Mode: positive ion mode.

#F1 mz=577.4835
79.0549 (29, C6H7+), 81.0705 (100, C6H9+), 83.0861 (62, C6H11+), 89.0611 (13), 91.0557 (14), 93.0703 (46, C7H9+), 95.0860 (80, C7H11+), 97.1016 (90, C7H13+), 99.0820 (23), 105.0704 (16, C8H9+), 107.0858 (46, C8H11+), 109.1015 (61, C8H13+), 111.0820 (13), 119.0859 (24, C9H11+), 121.1028 (50), 123.1169 (21, C9H15+), 125.0962 (94, C8H13O+), 130.1592 (50), 131.0875 (13), 133.1012 (27), 135.1168 (53, C10H15+), 149.1324 (35, C11H17+), 151.1119 (24, C10H15O+), 161.1323 (24, C12H17+), 173.1196 (31), 177.1277 (27, C12H17O+), 179.1457 (14), 189.1120 (73, C9H17O4+), 195.1406 (13), 259.2096 (15), 265.2524 (31, C18H33O+), 277.2160 (95, C18H29O2+), 278.2197 (20), 295.2261 (27, C18H31O3+), 311.2950 (19, C20H39O2+), 447.3559 (18)
Best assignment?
Best ion formula, uncertain: C36H65O5+. This spectrum alone may not be enough to confirm it. Estimated probability 0.59. RT = 6.8 min

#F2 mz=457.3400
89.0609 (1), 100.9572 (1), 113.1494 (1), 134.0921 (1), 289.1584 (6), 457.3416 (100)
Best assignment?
Best ion formula, uncertain: C24H51NaO4P+. A better scan would help confirm this. RT = 7.1 min

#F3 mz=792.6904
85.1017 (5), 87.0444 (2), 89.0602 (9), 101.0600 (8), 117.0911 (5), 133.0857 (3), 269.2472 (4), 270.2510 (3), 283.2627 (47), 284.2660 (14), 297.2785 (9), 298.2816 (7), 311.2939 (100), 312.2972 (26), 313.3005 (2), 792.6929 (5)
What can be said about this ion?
Small ions: 117.0911 C6H13O2+, 101.0600 C5H9O2+, 89.0602 C4H9O2+. No confident formula. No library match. RT = 7.6 min

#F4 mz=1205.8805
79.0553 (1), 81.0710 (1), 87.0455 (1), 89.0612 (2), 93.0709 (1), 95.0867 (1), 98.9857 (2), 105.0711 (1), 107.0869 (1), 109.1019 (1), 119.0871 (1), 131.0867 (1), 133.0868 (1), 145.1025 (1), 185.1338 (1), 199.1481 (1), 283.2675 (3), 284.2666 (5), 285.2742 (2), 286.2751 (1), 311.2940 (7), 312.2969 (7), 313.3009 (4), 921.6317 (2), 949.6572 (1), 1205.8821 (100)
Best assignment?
Small ions: 109.1019 C8H13+. No confident formula. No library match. RT = 6.9 min

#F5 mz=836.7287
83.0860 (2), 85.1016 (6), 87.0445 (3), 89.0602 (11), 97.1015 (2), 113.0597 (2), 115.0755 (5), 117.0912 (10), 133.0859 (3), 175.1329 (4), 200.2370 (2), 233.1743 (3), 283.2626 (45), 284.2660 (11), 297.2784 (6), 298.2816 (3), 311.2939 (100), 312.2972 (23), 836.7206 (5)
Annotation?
Small ions: 117.0912 C6H13O2+, 115.0755 C6H11O2+, 89.0602 C4H9O2+, 85.1016 C6H13+. No confident formula. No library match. RT = 7.2 min

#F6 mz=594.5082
79.0556 (26), 81.0704 (95, C6H9+), 83.0861 (41, C6H11+), 91.0547 (22, C7H7+), 93.0703 (43, C7H9+), 95.0859 (83, C7H11+), 97.1016 (42, C7H13+), 99.0820 (16), 105.0714 (23), 107.0871 (38), 109.1014 (65, C8H13+), 119.0871 (24), 121.1013 (47, C9H13+), 123.1184 (34), 125.0978 (39), 133.1029 (30), 135.1185 (39), 139.1134 (23), 147.1168 (24, C11H15+), 149.1326 (26, C11H17+), 151.1118 (24, C10H15O+), 155.1087 (17), 161.1325 (29, C12H17+), 169.1243 (12), 173.1196 (19, C12H15N+•), 179.1454 (12), 189.1119 (40, C9H17O4+), 195.1409 (16), 231.2141 (12), 259.2057 (24, C18H27O+), 265.2570 (12), 277.2159 (100, C18H29O2+), 278.2194 (25), 279.2313 (58, C18H31O2+), 295.2266 (52, C18H31O3+), 447.3556 (12)
Annotation?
Ion C36H68NO5+, likely [M+NH4]+ of C36H64O5; structure open. Estimated probability 0.88. RT = 6.9 min

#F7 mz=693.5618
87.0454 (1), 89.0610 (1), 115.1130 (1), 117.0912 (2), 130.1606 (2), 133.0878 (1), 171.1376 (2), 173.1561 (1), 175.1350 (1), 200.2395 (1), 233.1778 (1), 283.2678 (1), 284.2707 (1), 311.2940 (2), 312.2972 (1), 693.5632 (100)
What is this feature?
Ion formula C40H78NaO7+; adduct and structure open. This ion alone may not settle the call. RT = 6.9 min

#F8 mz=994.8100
81.0704 (3), 83.0860 (2), 89.0602 (3), 95.0859 (3), 133.0857 (2), 283.2627 (10, C18H35O2+), 284.2659 (2), 297.2784 (100, C19H37O2+), 298.2817 (20), 311.2940 (98, C20H39O2+), 312.2972 (22), 325.2725 (2), 325.3100 (5, C21H41O2+), 339.3254 (3), 340.3287 (2), 994.8153 (4, precursor)
Which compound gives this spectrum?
Best ion formula, uncertain: C55H112NO13+. Estimated probability 0.59. RT = 7.1 min.
Ranked candidates for C55H108O13 [M+NH4]+: CCCCCCCCCCCCCCCCCC(=O)OCCOCCOCCOCCOCCOCCOCCOCCOCCOCCOC(=O)CCCCCCCCCCCCCCCC (in silico) 0.22 | none of these 0.78

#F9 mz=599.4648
81.0710 (2), 83.0866 (1), 85.1017 (7, C6H13+), 87.0452 (1), 89.0602 (16), 95.0869 (3), 97.1024 (1), 117.0925 (5), 121.1019 (1), 133.0860 (7), 175.1348 (1), 177.1136 (1), 195.1013 (1), 200.2402 (4), 233.1781 (1), 273.2448 (1), 280.2410 (1), 283.2651 (1), 301.2770 (1), 317.2081 (41, C18H30NaO3+), 318.2124 (9), 319.2239 (12, C18H32NaO3+), 321.2463 (4), 499.3831 (1), 599.4641 (100, precursor)
Best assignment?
Ion C36H64NaO5+, likely [M+Na]+ of C36H64O5; structure open. This ion alone may not settle the call. Estimated probability 0.84. RT = 6.8 min

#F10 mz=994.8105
89.0602 (3), 95.0860 (3), 255.2314 (5, C16H31O2+), 283.2627 (29, C18H35O2+), 297.2784 (89, C19H37O2+), 298.2818 (18), 311.2940 (100, C20H39O2+), 312.2973 (20), 325.3093 (8, C21H41O2+), 994.8118 (3, precursor)
Identity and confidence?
Best ion formula, uncertain: C55H112NO13+. Estimated probability 0.59. RT = 7.5 min.
Ranked candidates for C55H108O13 [M+NH4]+: CCCCCCCCCCCCCCCCCC(=O)OCCOCCOCCOCCOCCOCCOCCOCCOCCOCCOC(=O)CCCCCCCCCCCCCCCC (in silico) 0.22 | none of these 0.78

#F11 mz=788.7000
87.0446 (3), 89.0602 (3), 117.0913 (4), 283.2625 (3), 311.2940 (100, C20H39O2+), 312.2974 (26), 313.3008 (2)
Identity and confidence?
[M+NH4]+ of C46H90O8; a weak lead is CCCCCCCCCCCCCCCCCC(=O)OCCOCCOCCOCCOCCOC(=O)CCCCCCCCCCCCCCCCC or something close to it. Estimated probability 0.54. RT = 6.8 min.
Ranked candidates for C46H90O8 [M+NH4]+: CCCCCCCCCCCCCCCCCC(=O)OCCOCCOCCOCCOCCOC(=O)CCCCCCCCCCCCCCCCC 0.54 | CC(C)CCCCCCCCCCCCCCC(=O)OCCOCCOCCOCCOCCOC(=O)CCCCCCCCCCCCCCC(C)C (in silico) 0.03 | none of these 0.43

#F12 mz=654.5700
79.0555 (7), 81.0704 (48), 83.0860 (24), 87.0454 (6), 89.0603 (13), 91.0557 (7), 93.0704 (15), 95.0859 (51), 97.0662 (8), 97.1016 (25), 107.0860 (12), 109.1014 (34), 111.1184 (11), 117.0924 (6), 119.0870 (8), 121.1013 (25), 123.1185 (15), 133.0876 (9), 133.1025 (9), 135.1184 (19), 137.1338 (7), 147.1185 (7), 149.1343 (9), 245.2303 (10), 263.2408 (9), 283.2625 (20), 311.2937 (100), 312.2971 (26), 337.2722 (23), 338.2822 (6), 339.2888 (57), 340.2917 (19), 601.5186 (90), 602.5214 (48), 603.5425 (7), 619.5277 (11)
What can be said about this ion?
Small ions: 121.1013 C9H13+, 109.1014 C8H13+, 107.0860 C8H11+, 97.1016 C7H13+, 95.0859 C7H11+, 93.0704 C7H9+, 89.0603 C4H9O2+, 83.0860 C6H11+, 81.0704 C6H9+. No confident formula. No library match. RT = 7.0 min

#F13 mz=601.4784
81.0704 (4, C6H9+), 83.0861 (1), 89.0601 (2), 93.0703 (1), 95.0860 (4, C7H11+), 97.1016 (1), 107.0857 (1), 109.1014 (3, C8H13+), 121.1014 (1), 123.1169 (1), 133.0860 (1), 135.1169 (1), 236.2372 (1), 270.3155 (1), 283.2631 (3, C18H35O2+), 311.2934 (3, C20H39O2+), 319.2239 (38, C18H32NaO3+), 320.2276 (8), 321.2390 (5, C18H34NaO3+), 545.4906 (1), 601.4784 (100, precursor)
Identity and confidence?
Ion C36H66NaO5+, likely [M+Na]+ of C36H66O5; structure open. This ion alone may not settle the call. Estimated probability 0.75. RT = 6.9 min

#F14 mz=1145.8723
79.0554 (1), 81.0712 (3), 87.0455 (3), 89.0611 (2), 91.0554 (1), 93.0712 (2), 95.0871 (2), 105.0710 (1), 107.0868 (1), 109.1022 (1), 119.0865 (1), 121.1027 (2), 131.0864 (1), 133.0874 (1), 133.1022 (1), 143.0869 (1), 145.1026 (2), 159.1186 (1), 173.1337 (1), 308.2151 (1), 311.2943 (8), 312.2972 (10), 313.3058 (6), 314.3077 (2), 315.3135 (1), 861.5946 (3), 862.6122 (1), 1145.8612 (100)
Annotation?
Small ions: 131.0864 C10H11+, 119.0865 C9H11+. No confident formula. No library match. RT = 6.7 min

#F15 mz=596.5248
79.0547 (3), 81.0704 (15, C6H9+), 83.0860 (6, C6H11+), 93.0703 (6, C7H9+), 95.0859 (13, C7H11+), 97.1015 (5, C7H13+), 107.0857 (5, C8H11+), 109.1014 (8, C8H13+), 121.1012 (9, C9H13+), 123.1168 (6, C9H15+), 125.0960 (4), 133.1012 (2), 135.1167 (9, C10H15+), 137.1323 (3), 139.1114 (3), 141.1272 (13, C9H17O+), 149.1324 (3), 151.1479 (2), 153.1271 (12, C10H17O+), 167.1068 (2), 169.1586 (9, C11H21O+), 183.1378 (100, C11H19O2+), 184.1410 (12), 189.1115 (3), 233.2261 (6, C17H29+), 243.2103 (5, C18H27+), 251.2365 (20, C17H31O+), 252.2397 (4), 261.2209 (10, C18H29O+), 262.2245 (2), 279.2313 (92, C18H31O2+), 280.2346 (20), 297.2418 (24, C18H33O3+), 298.2454 (6), 447.3467 (3)
Identity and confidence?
Ion C36H70NO5+, likely [M+NH4]+ of C36H66O5; structure open. Estimated probability 0.80. RT = 6.9 min

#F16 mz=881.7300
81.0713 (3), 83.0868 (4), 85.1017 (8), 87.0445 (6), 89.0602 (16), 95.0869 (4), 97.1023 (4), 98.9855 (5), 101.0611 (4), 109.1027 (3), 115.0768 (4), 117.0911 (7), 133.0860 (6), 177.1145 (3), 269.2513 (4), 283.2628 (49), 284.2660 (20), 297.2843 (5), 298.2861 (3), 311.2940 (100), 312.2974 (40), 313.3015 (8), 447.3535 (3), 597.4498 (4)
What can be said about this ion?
Small ions: 117.0911 C6H13O2+, 89.0602 C4H9O2+, 87.0445 C4H7O2+, 85.1017 C6H13+. Commonly read as 89.0602 (polyethylene glycol unit), though other structures fit. No confident formula. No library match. RT = 6.9 min

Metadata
Source: Homo sapiens
Instrument: Q Exactive
Preparation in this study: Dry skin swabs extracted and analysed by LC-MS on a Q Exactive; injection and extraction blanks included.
Run details: time: 18 days since placement; clinical group: post rupture; material: skin swab, left hip (dry swab)
Title: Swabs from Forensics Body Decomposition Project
